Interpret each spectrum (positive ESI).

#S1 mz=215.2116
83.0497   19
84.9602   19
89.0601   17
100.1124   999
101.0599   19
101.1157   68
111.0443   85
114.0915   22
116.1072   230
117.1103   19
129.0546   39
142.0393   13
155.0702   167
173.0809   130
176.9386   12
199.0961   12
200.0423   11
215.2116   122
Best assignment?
C12H27N2O+; most likely C12H26N2O as [M+H]+. No structure assigned. Confidence 0.88. RT 42 s.
Peaks: 215.2116 precursor; 116.1072 C6H14NO+ (C6H13N lost); 100.1124 C6H14N+

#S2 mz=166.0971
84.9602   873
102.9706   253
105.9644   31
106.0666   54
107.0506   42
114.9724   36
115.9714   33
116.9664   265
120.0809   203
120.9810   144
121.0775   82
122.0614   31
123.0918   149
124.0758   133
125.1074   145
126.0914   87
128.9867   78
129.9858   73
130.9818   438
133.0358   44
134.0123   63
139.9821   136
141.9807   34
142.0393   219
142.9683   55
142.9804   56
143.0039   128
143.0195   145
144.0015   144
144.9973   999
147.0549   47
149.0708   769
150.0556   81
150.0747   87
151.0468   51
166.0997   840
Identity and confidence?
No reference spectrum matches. No formula scored well. Precursor loses NH3 to 149.0708, HNCO to 123.0918. Fragments with one fitting formula: 123.0918 C7H11N2+, 120.0809 C8H10N+. Often a marker: 120.0809 (phenylalanine immonium); isomers are possible. RT 39 s.

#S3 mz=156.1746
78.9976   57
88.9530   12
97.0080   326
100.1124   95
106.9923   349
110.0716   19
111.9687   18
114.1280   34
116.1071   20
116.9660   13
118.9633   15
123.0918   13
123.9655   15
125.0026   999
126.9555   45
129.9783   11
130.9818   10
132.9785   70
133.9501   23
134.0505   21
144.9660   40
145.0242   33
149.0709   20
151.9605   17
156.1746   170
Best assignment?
Ion formula C10H22N+; adduct and structure open. Some main peaks are unassigned, so the spectrum may be mixed. RT 41 s.

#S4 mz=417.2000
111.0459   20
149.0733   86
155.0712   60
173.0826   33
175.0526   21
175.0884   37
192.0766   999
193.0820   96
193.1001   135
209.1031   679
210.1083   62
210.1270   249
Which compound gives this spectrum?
Ion formula probably C18H25N8O4+. Another ion of the same compound would help confirm this. Confidence 0.68. RT 39 s.
Peaks: 209.1031 C9H13N4O2+; 192.0766 C9H10N3O2+

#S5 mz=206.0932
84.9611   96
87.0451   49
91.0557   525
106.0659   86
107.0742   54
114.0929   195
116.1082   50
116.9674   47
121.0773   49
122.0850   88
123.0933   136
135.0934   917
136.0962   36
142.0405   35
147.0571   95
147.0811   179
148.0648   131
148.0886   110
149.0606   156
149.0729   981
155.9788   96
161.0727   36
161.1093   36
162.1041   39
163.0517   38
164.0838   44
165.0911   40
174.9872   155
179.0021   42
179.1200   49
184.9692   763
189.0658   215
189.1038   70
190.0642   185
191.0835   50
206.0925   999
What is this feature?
Ion formula probably C10H12N3O2+. The call may need more than this one scan. Some main peaks are unassigned, so the spectrum may be mixed. RT 43 s.

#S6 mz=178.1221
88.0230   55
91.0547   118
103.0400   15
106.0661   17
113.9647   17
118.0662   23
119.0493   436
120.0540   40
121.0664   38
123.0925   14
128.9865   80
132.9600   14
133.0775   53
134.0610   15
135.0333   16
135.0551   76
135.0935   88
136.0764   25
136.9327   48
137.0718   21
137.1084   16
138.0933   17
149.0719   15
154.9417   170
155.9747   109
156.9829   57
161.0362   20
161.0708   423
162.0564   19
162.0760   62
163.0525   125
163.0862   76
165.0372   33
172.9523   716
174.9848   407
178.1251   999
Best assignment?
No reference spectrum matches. No formula scored well. Precursor loses C3H9N to 119.0493. Fragments with one fitting formula: 91.0547 C7H7+. Often a marker: 91.0547 (benzyl or tropylium); isomers are possible. RT 43 s.

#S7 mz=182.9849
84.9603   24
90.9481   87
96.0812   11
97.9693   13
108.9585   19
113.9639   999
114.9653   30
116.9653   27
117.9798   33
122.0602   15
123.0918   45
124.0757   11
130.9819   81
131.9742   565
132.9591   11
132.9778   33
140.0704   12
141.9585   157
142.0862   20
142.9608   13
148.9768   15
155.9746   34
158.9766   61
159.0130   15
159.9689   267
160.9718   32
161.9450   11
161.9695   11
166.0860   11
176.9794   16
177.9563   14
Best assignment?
Reads as inorganic or metal-containing ion. Confidence 0.80. RT 41 s.

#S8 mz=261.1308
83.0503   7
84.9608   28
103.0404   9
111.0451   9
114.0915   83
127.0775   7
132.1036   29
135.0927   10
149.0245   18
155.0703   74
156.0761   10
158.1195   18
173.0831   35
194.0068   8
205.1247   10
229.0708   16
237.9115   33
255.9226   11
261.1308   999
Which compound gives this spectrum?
Ion formula C10H22NaO6+; adduct and structure open. Another ion of the same compound would help confirm this. RT 42 s.

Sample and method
Organism or sample type: Homo sapiens
Mass spectrometer: Q Exactive
Preparation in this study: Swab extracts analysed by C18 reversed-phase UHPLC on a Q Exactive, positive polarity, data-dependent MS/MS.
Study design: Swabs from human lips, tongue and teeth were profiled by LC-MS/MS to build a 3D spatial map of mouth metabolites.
Material: mouth swab
Method: C18 RP-UHPLC, Q Exactive, positive mode
Dataset: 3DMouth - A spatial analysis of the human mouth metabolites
